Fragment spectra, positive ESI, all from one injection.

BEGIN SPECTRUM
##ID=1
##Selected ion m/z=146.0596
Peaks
77.0380,5 (C6H5+ loss of C3H3NO)
91.0538,14 (C7H7+ loss of C2HNO)
146.0598,100 (precursor)
END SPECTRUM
Composition C9H8NO+; not identified further. A better scan would help confirm this. Confidence 0.98. Observed at 79 s.

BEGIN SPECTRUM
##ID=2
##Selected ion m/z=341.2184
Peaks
70.0648,100 (C4H8N+)
84.0446,8 (C4H6NO+)
84.0802,20 (C5H10N+)
86.0957,28 (C5H12N+)
98.0597,5 (C5H8NO+)
110.0705,19 (C5H8N3+)
129.1017,12 (C6H13N2O+)
130.0872,9
147.1125,13 (C6H15N2O2+ loss of C10H14N2O2)
211.1438,11 (C11H19N2O2+ loss of C5H10N2O2)
229.1550,62 (C11H21N2O3+ loss of C5H8N2O)
235.0825,12
244.1289,6 (C10H18N3O4+ loss of C6H11N)
244.1659,23 (C11H22N3O3+ loss of C5H7NO)
341.2169,71 (precursor)
END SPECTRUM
Likely prolylprolyllysine, NCCCCC(NC(=O)C1CCCN1C(=O)C1CCCN1)C(=O)O or a close isomer (C16H28N4O4, [M+H]+). Confidence 0.75. Observed at 87 s.
Candidates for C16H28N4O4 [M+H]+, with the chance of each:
26% prolylprolyllysine, NCCCCC(NC(=O)C1CCCN1C(=O)C1CCCN1)C(=O)O
74% something else

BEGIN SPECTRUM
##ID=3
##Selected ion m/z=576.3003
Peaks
70.0649,41 (C4H8N+)
101.0709,10 (C4H9N2O+)
110.0711,18 (C5H8N3+)
120.0477,8
120.0802,15 (C8H10N+)
126.0550,7 (C6H8NO2+)
155.0926,10 (C6H11N4O+)
217.1193,62 (C10H13N6+)
229.1538,24 (C11H21N2O3+)
235.1183,17 (C11H15N4O2+)
245.1286,9 (C14H17N2O2+)
266.1250,20 (C11H16N5O3+)
314.1716,41
331.1633,13
350.1385,9
363.1778,15 (C18H25N3O5+•)
428.2147,15
576.2991,100 (precursor)
END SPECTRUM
Tentative composition C23H42N7O10+. The call may need more than this one scan. Confidence 0.64. Observed at 130 s.

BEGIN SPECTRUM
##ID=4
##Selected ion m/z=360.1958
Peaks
70.0649,100 (C4H8N+)
83.0851,18 (C6H11+)
84.0441,21 (C4H6NO+)
86.0596,46 (C4H8NO+)
86.0962,32 (C5H12N+)
88.0753,19 (C4H10NO+)
97.1008,30 (C7H13+)
101.0708,15 (C4H9N2O+)
104.0528,22 (C4H10NS+)
114.0545,18 (C5H8NO2+)
125.0955,17 (C8H13O+)
131.0815,37 (C5H11N2O2+)
191.0663,16
229.1541,55 (C11H21N2O3+ loss of C5H9NOS)
291.1479,30
353.1932,40
353.6940,13
360.1950,64 (precursor)
END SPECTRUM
Tentative composition C16H30N3O4S+. A better scan would help confirm this. Confidence 0.64. Observed at 165 s.
Candidates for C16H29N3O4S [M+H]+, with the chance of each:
9% Met-Pro-Ile, CCC(C)C(NC(=O)C1CCCN1C(=O)C(N)CCSC)C(=O)O
4% Met-Pro-Leu, CSCCC(N)C(=O)N1CCCC1C(=O)NC(CC(C)C)C(=O)O
87% something else

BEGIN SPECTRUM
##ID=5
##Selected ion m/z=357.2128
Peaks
70.0648,54 (C4H8N+)
84.0441,63 (C4H6NO+)
84.0805,49 (C5H10N+)
86.0962,69 (C5H12N+)
101.0706,11 (C4H9N2O+)
102.0548,24 (C4H8NO2+)
115.0864,41 (C5H11N2O+)
129.1018,100 (C6H13N2O+)
130.0494,21 (C5H8NO3+)
148.0599,73 (C5H10NO4+)
181.1334,10 (C10H17N2O+ loss of C6H12N2O4)
183.1489,11 (C10H19N2O+ loss of C6H10N2O4)
198.1240,13 (C9H16N3O2+ loss of C7H13NO3)
226.1188,34 (C10H16N3O3+ loss of C6H13NO2)
227.1445,10
228.1711,17 (C11H22N3O2+ loss of C5H7NO3)
261.1447,15 (C11H21N2O5+ loss of C5H8N2)
339.2021,11 (C16H27N4O4+ loss of H2O)
END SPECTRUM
Ion C16H29N4O5+, likely [M+H]+ of C16H28N4O5; structure open. Confidence 0.85. Observed at 176 s.

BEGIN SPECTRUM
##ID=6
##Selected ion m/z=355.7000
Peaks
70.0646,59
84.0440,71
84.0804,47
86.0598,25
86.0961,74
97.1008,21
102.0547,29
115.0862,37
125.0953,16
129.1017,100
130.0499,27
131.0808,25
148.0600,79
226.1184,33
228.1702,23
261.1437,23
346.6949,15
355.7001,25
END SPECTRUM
Fragments with one fitting formula: 131.0808 C5H11N2O2+, 130.0499 C5H8NO3+, 129.1017 C6H13N2O+, 115.0862 C5H11N2O+, 102.0547 C4H8NO2+, 97.1008 C7H13+, 86.0961 C5H12N+, 86.0598 C4H8NO+, 84.0804 C5H10N+, 84.0440 C4H6NO+, 70.0646 C4H8N+. Possible markers: 86.0961 (leucine or isoleucine immonium), 84.0804 (lysine or pipecolate immonium), 84.0440 (glutamate or glutamine fragment). Observed at 179 s.

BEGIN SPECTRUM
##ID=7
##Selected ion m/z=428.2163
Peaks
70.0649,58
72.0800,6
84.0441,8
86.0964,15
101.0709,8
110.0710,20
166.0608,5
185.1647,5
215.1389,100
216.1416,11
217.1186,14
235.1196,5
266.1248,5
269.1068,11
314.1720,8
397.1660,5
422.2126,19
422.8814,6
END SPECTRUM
Fragments with one fitting formula: 110.0710 C5H8N3+, 101.0709 C4H9N2O+, 86.0964 C5H12N+, 84.0441 C4H6NO+, 72.0800 C4H10N+, 70.0649 C4H8N+. Possible markers: 110.0710 (histidine immonium), 70.0649 (proline immonium). Observed at 207 s.

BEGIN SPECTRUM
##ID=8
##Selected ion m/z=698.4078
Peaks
70.0648,34 (C4H8N+)
143.1175,11 (C7H15N2O+)
171.1124,15 (C8H15N2O2+)
183.1489,69 (C10H19N2O+)
199.1075,14 (C9H15N2O3+)
211.1438,75 (C11H19N2O2+)
212.1468,8
215.1388,14 (C10H19N2O3+)
217.1179,84 (C9H17N2O4+)
218.1209,8
268.1655,22 (C13H22N3O3+)
294.1807,16 (C15H24N3O3+)
312.1916,59
313.1948,10
318.1659,30
482.2970,29 (C23H40N5O6+)
528.3023,21 (C24H42N5O8+ loss of C8H14N2O2)
698.4059,100 (precursor)
END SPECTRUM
Ion C32H56N7O10+, likely [M+H]+ of C32H55N7O10; structure open. Confidence 0.82. Observed at 237 s.

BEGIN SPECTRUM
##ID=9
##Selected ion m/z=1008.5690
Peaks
101.0701,5 (C4H9N2O+)
226.1179,14 (C10H16N3O3+)
229.1541,6 (C11H21N2O3+)
230.1125,16 (C9H16N3O4+)
325.1865,12
329.1810,5
339.2016,16
438.2700,12
468.2451,20
567.3123,25
568.3158,7
581.3276,11
652.4006,6
680.3959,25
681.3987,10
779.4625,9
780.4659,5
1008.5689,100 (precursor)
END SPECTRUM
Tentatively CCC(C)C(NC(=O)C(CCC(=O)O)NC(=O)C(CC(C)C)NC(=O)C(CCC(N)=O)NC(=O)C1CCCN1C(=O)C(N)C(C)C)C(=O)NC(C(=O)N1CCCC1C(=O)NC(CC(N)=O)C(=O)O)C(C)C or a related isomer (C46H77N11O14, [M+H]+). Confidence 0.51. Observed at 336 s.
Candidates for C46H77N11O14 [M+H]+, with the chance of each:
26% CCC(C)C(NC(=O)C(CCC(=O)O)NC(=O)C(CC(C)C)NC(=O)C(CCC(N)=O)NC(=O)C1CCCN1C(=O)C(N)C(C)C)C(=O)NC(C(=O)N1CCCC1C(=O)NC(CC(N)=O)C(=O)O)C(C)C
74% something else

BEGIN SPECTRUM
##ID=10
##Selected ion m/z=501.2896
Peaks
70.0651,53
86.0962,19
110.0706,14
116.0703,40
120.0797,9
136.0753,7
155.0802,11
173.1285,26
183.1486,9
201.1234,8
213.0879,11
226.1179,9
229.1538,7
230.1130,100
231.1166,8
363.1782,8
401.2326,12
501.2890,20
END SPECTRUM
Fragments with one fitting formula: 173.1285 C8H17N2O2+, 136.0753 C8H10NO+, 116.0703 C5H10NO2+, 110.0706 C5H8N3+, 86.0962 C5H12N+, 70.0651 C4H8N+. Possible markers: 86.0962 (leucine or isoleucine immonium), 70.0651 (proline immonium). Observed at 341 s.

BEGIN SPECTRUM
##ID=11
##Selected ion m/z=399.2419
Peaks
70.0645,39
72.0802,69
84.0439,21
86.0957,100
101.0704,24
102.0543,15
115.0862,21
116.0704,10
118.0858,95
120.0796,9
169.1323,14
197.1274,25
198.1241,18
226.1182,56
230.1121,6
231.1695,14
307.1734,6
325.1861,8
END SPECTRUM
Fragments with one fitting formula: 118.0858 C5H12NO2+, 116.0704 C5H10NO2+, 115.0862 C5H11N2O+, 102.0543 C4H8NO2+, 101.0704 C4H9N2O+, 86.0957 C5H12N+, 84.0439 C4H6NO+, 72.0802 C4H10N+, 70.0645 C4H8N+. Possible markers: 86.0957 (leucine or isoleucine immonium), 84.0439 (glutamate or glutamine fragment), 70.0645 (proline immonium). Ranked ion formulas (unconfirmed): C19H35N4O3S+ (85% of fragment height). Observed at 354 s.

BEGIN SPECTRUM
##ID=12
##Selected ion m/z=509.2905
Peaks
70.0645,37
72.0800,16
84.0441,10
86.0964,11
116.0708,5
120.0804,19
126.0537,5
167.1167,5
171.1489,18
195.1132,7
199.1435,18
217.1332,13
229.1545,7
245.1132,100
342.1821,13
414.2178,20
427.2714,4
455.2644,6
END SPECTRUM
Fragments with one fitting formula: 171.1489 C9H19N2O+, 120.0804 C8H10N+, 116.0708 C5H10NO2+, 86.0964 C5H12N+, 84.0441 C4H6NO+, 72.0800 C4H10N+, 70.0645 C4H8N+. Possible markers: 120.0804 (phenylalanine immonium), 70.0645 (proline immonium). Observed at 355 s.

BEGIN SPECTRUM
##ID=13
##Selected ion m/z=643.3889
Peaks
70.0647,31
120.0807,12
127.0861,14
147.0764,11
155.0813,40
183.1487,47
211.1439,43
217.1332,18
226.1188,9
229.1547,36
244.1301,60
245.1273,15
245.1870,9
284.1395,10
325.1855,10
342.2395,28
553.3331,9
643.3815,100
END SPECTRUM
Fragments with one fitting formula: 155.0813 C7H11N2O2+, 147.0764 C5H11N2O3+, 127.0861 C6H11N2O+, 120.0807 C8H10N+, 70.0647 C4H8N+. Possible markers: 120.0807 (phenylalanine immonium), 70.0647 (proline immonium). Observed at 400 s.

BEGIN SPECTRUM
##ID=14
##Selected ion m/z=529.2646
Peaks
70.0650,35 (C4H8N+)
86.0963,7 (C5H12N+)
110.0707,7 (C5H8N3+)
116.0696,6 (C5H10NO2+)
127.0869,5 (C6H11N2O+)
130.0649,13 (C9H8N+)
155.0817,5 (C7H11N2O2+)
227.1180,100 (C14H15N2O+)
228.1203,12
229.1544,49 (C11H21N2O3+)
230.1579,4
255.1128,85 (C15H15N2O2+)
256.1165,10
283.1072,50 (C16H15N2O3+)
284.1107,10
380.1604,24 (C21H22N3O4+ loss of C6H15NO3)
381.1624,5
511.2570,6
END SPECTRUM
Tentative composition C27H37N4O7+. Another ion of the same compound would help confirm this. Confidence 0.89. Observed at 426 s.

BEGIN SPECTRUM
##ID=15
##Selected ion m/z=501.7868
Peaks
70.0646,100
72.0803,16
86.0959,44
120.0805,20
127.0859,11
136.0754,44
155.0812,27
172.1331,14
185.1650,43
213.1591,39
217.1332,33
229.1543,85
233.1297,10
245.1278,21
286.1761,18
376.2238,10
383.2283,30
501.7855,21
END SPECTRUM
Fragments with one fitting formula: 172.1331 C9H18NO2+, 155.0812 C7H11N2O2+, 136.0754 C8H10NO+, 120.0805 C8H10N+, 86.0959 C5H12N+, 72.0803 C4H10N+, 70.0646 C4H8N+. Possible markers: 136.0754 (tyrosine immonium), 120.0805 (phenylalanine immonium), 86.0959 (leucine or isoleucine immonium). Observed at 427 s.

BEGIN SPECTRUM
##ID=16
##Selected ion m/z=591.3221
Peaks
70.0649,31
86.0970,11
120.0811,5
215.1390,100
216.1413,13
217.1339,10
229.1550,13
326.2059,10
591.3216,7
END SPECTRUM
Fragments with one fitting formula: 120.0811 C8H10N+, 70.0649 C4H8N+. Possible markers: 70.0649 (proline immonium). Ranked ion formulas (unconfirmed): C28H52N2O7PS+ (90% of fragment height). Observed at 429 s.

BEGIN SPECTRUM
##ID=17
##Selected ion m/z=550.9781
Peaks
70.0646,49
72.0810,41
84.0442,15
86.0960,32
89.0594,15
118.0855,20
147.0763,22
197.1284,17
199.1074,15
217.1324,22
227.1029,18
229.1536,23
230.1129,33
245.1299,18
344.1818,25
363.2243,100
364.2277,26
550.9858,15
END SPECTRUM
Fragments with one fitting formula: 147.0763 C5H11N2O3+, 118.0855 C5H12NO2+, 89.0594 C4H9O2+, 86.0960 C5H12N+, 84.0442 C4H6NO+, 72.0810 C4H10N+, 70.0646 C4H8N+. Possible markers: 86.0960 (leucine or isoleucine immonium), 70.0646 (proline immonium). Observed at 435 s.

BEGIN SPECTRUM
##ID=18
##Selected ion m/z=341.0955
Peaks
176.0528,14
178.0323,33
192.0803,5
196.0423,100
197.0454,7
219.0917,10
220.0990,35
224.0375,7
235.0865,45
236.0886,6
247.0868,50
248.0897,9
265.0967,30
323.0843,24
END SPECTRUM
Precursor loses H2O to 323.0843. Ranked ion formulas (unconfirmed): C18H17N2O3S+ (88% of fragment height). Top candidate: [M+H]+ of C18H16N2O3S. Under C18H17N2O3S+: fragment formulas: 323.0843 C18H15N2O2S+, 265.0967 C16H13N2O2+, 247.0868 C16H11N2O+, 235.0865 C15H11N2O+, 224.0375 C10H10NO3S+, 219.0917 C15H11N2+, 196.0423 C9H10NO2S+, 192.0803 C14H10N+, 178.0323 C9H8NOS+, 176.0528 C10H10NS+. Observed at 529 s.

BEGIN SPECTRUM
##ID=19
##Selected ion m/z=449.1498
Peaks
83.0489,34 (C5H7O+)
117.0102,5
147.0218,6
147.1168,8 (C11H15+)
163.0153,18 (C5H8O4P+)
175.0153,26 (C6H8O4P+)
181.0260,9 (C5H10O5P+)
227.0486,9
331.1311,9
337.0240,52 (C11H15O8P2+ loss of C8H16)
393.0866,100 (C15H23O8P2+ loss of C4H8)
394.0898,8
395.1011,9 (C15H25O8P2+ loss of C4H6)
449.1485,24 (precursor)
END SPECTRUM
[M+H]+ of C19H30O8P2; best candidate, uncertain: CC(C)(C)c1ccc(OP2(=O)OCC3(COP(=O)(O)OC3)CO2)c(C(C)(C)C)c1. Confidence 0.53. Observed at 530 s.
Candidates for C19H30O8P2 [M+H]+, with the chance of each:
53% CC(C)(C)c1ccc(OP2(=O)OCC3(COP(=O)(O)OC3)CO2)c(C(C)(C)C)c1
47% something else

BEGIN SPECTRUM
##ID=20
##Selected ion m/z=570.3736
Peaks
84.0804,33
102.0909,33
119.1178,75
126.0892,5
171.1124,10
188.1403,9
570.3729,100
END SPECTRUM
Ranked ion formulas (unconfirmed): C29H52N3O8+ (92% of fragment height). Top candidate: [M+H]+ of C29H51N3O8. Under C29H52N3O8+: fragment formulas: 171.1124 C8H15N2O2+, 119.1178 C5H15N2O+, 102.0909 C5H12NO+, 84.0804 C5H10N+. Observed at 533 s.

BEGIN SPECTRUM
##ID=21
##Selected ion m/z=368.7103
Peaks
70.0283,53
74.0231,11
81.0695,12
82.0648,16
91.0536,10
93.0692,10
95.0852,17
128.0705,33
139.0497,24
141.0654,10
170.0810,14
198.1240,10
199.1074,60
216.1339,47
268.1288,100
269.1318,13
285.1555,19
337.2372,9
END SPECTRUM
Fragments with one fitting formula: 141.0654 C6H9N2O2+, 139.0497 C6H7N2O2+, 128.0705 C6H10NO2+, 95.0852 C7H11+, 93.0692 C7H9+, 91.0536 C7H7+, 82.0648 C5H8N+, 81.0695 C6H9+, 74.0231 C2H4NO2+, 70.0283 C3H4NO+. Observed at 564 s.

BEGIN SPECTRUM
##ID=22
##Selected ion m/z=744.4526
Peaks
87.0431,5 (C4H7O2+)
89.0593,42 (C4H9O2+)
105.0698,56 (C8H9+)
121.0644,58 (C8H9O+)
131.0852,10 (C10H11+)
133.0854,26 (C6H13O3+)
147.0803,14 (C10H11O+)
149.0963,7 (C10H13O+)
165.0921,6
177.1117,6 (C8H17O4+)
269.1547,6
360.1336,7 (C23H20O4+•)
727.4251,10 (C38H63O13+ loss of NH3)
744.4503,100 (precursor)
END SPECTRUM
Ion C38H66NO13+, likely [M+NH4]+ of C38H62O13; structure open. Confidence 0.87. Observed at 619 s.

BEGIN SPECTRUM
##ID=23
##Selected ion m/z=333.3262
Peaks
122.0831,5 (C7H10N2+•)
123.0919,51 (C7H11N2+)
333.3268,100 (precursor)
END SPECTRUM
Tentative composition C22H41N2+. Confidence 0.74. Observed at 1187 s.
Candidates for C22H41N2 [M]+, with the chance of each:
26% N,N-dimethyl-1-pentadecylpyridin-1-ium-4-amine, CCCCCCCCCCCCCCC[n+]1ccc(N(C)C)cc1
74% something else

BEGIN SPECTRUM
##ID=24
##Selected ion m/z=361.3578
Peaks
122.0831,5
123.0916,59 (C7H11N2+)
361.3575,100 (precursor)
END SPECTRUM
Ion C24H45N2+, likely [M]+ of C24H45N2; structure open. A better scan would help confirm this. Confidence 0.84. Observed at 1285 s.
Candidates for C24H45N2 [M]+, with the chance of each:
16% CCCCCCCCCCCCCCCCC[n+]1ccc(N(C)C)cc1 (in silico)
84% something else

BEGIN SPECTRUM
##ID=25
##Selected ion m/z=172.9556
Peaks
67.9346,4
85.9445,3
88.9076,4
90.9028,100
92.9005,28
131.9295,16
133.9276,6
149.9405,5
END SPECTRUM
Likely inorganic or metal-containing ion. Confidence 0.80. Observed at 1398 s.

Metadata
Organism or sample type: Burkholderia cenocepacia
Instrument: impact II
Extract: C18 SPE
Medium: M9 minimal medium
Strain: J2315
Method: positive mode, impact II
Data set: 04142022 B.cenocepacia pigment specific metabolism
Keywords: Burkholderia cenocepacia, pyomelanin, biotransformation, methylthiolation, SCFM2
